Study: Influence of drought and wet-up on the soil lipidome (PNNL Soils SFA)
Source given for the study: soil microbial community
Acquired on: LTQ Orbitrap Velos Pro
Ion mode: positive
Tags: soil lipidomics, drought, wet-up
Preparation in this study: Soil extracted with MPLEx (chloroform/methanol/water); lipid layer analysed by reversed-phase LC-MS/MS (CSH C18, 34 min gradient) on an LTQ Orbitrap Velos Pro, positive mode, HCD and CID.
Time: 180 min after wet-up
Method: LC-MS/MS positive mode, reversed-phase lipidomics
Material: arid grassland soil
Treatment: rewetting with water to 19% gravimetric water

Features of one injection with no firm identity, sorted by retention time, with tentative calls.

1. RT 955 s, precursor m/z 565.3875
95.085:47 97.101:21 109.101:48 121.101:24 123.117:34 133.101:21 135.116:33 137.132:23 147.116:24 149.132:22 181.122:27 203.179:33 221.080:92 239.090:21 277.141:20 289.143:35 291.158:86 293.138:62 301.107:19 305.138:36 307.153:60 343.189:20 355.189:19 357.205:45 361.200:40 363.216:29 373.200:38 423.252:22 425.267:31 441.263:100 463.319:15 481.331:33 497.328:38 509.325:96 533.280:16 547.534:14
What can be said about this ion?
Assigned ions: 509.325 C32H45O5+, 441.263 C27H37O5+. Ion C36H53O5+, likely [M+H]+ of C36H52O5; structure open. (p = 0.88).
Possible structures for C36H52O5 [M+H]+ (probability): 11% CCC(C)C(=O)C12C(=O)C3=C(OC(C)(C)C4OC34)C(CC=C(C)C)(CC(CC=C(C)C)C1(C)CCC=C(C)C)C2=O (in silico); 3% C=C(C)C=CCC1(C)C(CC=C(C)C)CC2(CC=C(C)C)C(=O)C3=C(OC(C(C)(C)O)C3)C1(C(=O)C(C)CC)C2=O (in silico); 86% not listed

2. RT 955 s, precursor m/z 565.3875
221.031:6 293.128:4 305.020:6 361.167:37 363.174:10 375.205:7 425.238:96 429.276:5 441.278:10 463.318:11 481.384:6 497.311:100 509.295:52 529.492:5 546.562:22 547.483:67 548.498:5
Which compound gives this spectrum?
Best ion formula, uncertain: C36H53O5+. This scan alone may not settle the call. Much of the strong signal is not assigned to this ion.

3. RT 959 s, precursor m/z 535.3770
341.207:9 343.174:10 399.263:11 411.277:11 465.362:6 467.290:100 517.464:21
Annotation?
Best ion formula, uncertain: C35H51O4+. This scan alone may not settle the call. Much of the strong signal is not assigned to this ion.

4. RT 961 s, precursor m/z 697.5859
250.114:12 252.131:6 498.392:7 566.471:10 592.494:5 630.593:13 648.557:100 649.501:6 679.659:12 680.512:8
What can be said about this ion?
Reads as inorganic or metal-containing ion. This scan alone may not settle the call. (p = 0.64)

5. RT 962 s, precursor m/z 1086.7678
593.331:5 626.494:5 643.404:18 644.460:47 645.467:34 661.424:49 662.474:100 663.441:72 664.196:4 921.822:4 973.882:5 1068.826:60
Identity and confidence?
Best ion formula, uncertain: C70H104NO8+. This ion alone may not settle the call. (p = 0.64)

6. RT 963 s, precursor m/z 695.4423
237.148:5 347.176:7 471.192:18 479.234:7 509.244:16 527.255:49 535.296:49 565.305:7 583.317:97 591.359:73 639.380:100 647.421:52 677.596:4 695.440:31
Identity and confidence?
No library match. Formula candidates: C42H64O6P+ 0.15. Precursor loses C4H8 to 639.380.

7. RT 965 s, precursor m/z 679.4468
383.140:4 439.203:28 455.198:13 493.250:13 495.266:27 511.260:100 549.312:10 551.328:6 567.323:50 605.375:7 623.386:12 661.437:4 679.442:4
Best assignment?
Fragment formulas: 567.323 C34H48O5P+, 511.260 C30H40O5P+. Best ion formula, uncertain: C42H64O5P+. (p = 0.53).
Possible structures for C42H63O5P [M+H]+ (probability): 14% CC(C)(C)c1ccc(OP(=O)(Oc2ccc(C(C)(C)C)cc2C(C)(C)C)Oc2ccc(C(C)(C)CO)cc2C(C)(C)C)c(C(C)(C)C)c1 (in silico); 86% not listed

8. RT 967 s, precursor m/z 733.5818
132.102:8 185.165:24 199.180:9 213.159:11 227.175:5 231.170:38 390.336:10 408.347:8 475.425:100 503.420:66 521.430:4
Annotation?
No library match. Formula candidates: C40H82N2O7P+ 0.38; C42H77N4O6+ 0.19. By mass alone: 132.102 C6H14NO2+.

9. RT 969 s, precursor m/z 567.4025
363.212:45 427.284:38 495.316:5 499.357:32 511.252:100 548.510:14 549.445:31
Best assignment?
Assigned ions: 499.357 C35H47O2+, 427.284 C27H39O4+. Best ion formula, uncertain: C36H55O5+. Much of the strong signal is not assigned to this ion.

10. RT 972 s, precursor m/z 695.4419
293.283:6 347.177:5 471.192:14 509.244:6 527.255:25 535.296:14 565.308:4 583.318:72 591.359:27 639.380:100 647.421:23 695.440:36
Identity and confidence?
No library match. Formula candidates: C42H64O6P+ 0.23. Precursor loses C4H8 to 639.380.

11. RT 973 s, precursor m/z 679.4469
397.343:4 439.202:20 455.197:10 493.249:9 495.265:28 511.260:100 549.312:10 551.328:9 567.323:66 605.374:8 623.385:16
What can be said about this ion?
Best ion formula, uncertain: C42H64O5P+. (p = 0.53).
Possible structures for C42H63O5P [M+H]+ (probability): 14% CC(C)(C)c1ccc(OP(=O)(Oc2ccc(C(C)(C)C)cc2C(C)(C)C)Oc2ccc(C(C)(C)CO)cc2C(C)(C)C)c(C(C)(C)C)c1 (in silico); 86% not listed

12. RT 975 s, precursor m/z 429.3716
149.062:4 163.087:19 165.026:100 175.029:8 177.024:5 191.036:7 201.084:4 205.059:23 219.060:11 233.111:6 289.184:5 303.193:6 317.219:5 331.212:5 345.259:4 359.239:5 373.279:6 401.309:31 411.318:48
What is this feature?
The ion is C29H49O2+. This scan alone may not settle the call. Much of the strong signal is not assigned to this ion.

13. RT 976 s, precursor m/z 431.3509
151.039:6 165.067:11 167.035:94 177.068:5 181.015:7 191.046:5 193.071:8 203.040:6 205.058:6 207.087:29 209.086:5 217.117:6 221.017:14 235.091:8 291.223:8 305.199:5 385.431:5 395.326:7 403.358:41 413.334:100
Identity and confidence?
Best ion formula, uncertain: C28H47O3+. Much of the strong signal is not assigned to this ion.

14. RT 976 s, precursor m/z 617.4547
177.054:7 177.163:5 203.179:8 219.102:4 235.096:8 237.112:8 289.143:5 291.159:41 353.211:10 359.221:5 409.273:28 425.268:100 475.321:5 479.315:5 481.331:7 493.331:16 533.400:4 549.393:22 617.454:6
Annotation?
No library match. Formula candidates: C41H61O4+ 0.90. The first would be C41H60O4 as [M+H]+. Under C41H61O4+: fragments: 425.268 C27H37O4+, 291.159 C17H23O4+. Precursor loses C5H8 to 549.393.

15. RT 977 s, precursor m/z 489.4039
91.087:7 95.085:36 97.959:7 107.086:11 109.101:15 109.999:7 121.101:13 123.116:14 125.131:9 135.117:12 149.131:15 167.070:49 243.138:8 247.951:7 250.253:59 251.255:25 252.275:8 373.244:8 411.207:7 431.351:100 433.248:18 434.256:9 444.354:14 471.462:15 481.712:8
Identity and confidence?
Best ion formula, uncertain: C30H53N2O3+. This scan alone may not settle the call. (p = 0.77)

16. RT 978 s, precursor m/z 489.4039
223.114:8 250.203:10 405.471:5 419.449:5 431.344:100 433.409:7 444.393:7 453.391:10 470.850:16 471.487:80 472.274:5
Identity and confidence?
Best ion formula, uncertain: C30H53N2O3+. This scan alone may not settle the call. Much of the strong signal is not assigned to this ion.
